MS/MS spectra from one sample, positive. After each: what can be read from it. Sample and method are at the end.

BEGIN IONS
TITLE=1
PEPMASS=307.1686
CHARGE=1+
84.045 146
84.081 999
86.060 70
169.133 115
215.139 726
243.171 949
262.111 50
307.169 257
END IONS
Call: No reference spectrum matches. Candidate ion formulas, none certain: C13H27N2O4S+ (94% of fragment height). If right, neutral C13H26N2O4S, [M+H]+. Under C13H27N2O4S+: main product ions: 262.111 C11H20NO4S+, 243.171 C12H23N2O3+, 215.139 C10H19N2O3+, 169.133 C9H17N2O+, 86.060 C4H8NO+, 84.081 C5H10N+, 84.045 C4H6NO+. Retention 1.2 min.

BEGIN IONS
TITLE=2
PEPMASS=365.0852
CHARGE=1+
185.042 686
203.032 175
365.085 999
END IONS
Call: Tentatively Caffeic acid hexoside, O=C(C=Cc1ccc(O)c(O)c1)OC1OC(CO)C(O)C(O)C1O or a related isomer (C15H18O9, [M+Na]+). (p = 0.60). Retention 1.2 min.
Structure candidates for C15H18O9 [M+Na]+, most likely first: Caffeic acid hexoside, O=C(C=Cc1ccc(O)c(O)c1)OC1OC(CO)C(O)C(O)C1O, p=28%; O=C(O)C(=Cc1ccc(O)cc1)OC1OC(CO)C(O)C(O)C1O, p=7%; Caffeic acid 3-glucoside, O=C(O)C=Cc1ccc(O)c(OC2OC(CO)C(O)C(O)C2O)c1, p=5%; Glucocaffeic acid, O=C(O)C=Cc1ccc(OC2OC(CO)C(O)C(O)C2O)c(O)c1, p=5%; none of these, p=55%
Assigned peaks: 185.042: C6H10NaO5+ (C9H8O4 lost); 203.032: C9H8NaO4+ (C6H10O5 lost); 365.085: C15H18NaO9+ precursor

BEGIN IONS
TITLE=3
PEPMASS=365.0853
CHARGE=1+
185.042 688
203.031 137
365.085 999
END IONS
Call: Ion formula probably C15H18NaO9+. (p = 0.88). Retention 1.3 min.
Structure candidates for C15H18O9 [M+Na]+, most likely first: Caffeic acid 3-glucoside, O=C(O)C=Cc1ccc(O)c(OC2OC(CO)C(O)C(O)C2O)c1, p=25%; Glucocaffeic acid, O=C(O)C=Cc1ccc(OC2OC(CO)C(O)C(O)C2O)c(O)c1, p=5%; O=C(O)C(=Cc1ccc(O)cc1)OC1OC(CO)C(O)C(O)C1O, p=3%; none of these, p=67%
Assigned peaks: 185.042: C6H10NaO5+ (C9H8O4 lost); 203.031: C9H8NaO4+ (C6H10O5 lost); 365.085: C15H18NaO9+ precursor

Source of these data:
Organism: Cucumis melo
MS platform: Q Exactive
Material: leaf 4
Treatment: Pseudomonas 3610
Title: bacterized plants
